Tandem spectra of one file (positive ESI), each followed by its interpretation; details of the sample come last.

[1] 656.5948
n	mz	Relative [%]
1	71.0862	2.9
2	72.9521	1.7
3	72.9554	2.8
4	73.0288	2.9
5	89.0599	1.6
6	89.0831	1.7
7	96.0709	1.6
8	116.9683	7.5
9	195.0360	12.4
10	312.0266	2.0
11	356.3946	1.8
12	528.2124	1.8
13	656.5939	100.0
The ion is C41H79NNaO3+. This ion alone may not settle the call. RT = 986 s

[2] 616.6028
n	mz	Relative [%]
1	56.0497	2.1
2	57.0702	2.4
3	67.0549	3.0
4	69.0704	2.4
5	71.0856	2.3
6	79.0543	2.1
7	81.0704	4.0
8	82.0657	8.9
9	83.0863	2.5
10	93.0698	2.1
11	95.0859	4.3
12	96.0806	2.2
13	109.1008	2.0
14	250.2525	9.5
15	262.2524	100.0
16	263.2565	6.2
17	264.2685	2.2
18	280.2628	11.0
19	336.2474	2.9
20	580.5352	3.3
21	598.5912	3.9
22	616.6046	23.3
The ion is C41H78NO2+. RT = 987 s

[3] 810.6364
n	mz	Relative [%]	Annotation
1	57.0706	3.6
2	60.0816	4.4	C3H10N+
3	67.0549	9.5	C5H7+
4	69.0705	5.3	C5H9+
5	79.0549	3.6
6	81.0704	10.5	C6H9+
7	83.0861	4.8	C6H11+
8	86.0969	22.4	C5H12N+
9	92.0230	3.7
10	95.0858	9.3	C7H11+
11	97.1016	3.5
12	109.1014	5.7	C8H13+
13	116.9682	4.1
14	124.9996	8.7	C2H6O4P+
15	146.9816	5.4
16	184.0731	100.0	C5H15NO4P+
17	195.0358	6.2
18	264.2682	8.0
19	337.2730	31.3
20	474.3707	13.9	C26H53NO4P+
21	626.5832	3.6
22	669.6166	7.6
Best ion formula, uncertain: C47H89NO7P+. RT = 985 s

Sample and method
Instrument: Q-Exactive MS
Study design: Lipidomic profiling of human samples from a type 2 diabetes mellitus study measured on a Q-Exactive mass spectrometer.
Sample metadata: run type: pooled QC
Study: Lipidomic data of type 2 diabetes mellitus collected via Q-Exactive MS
Keywords: metabolomics
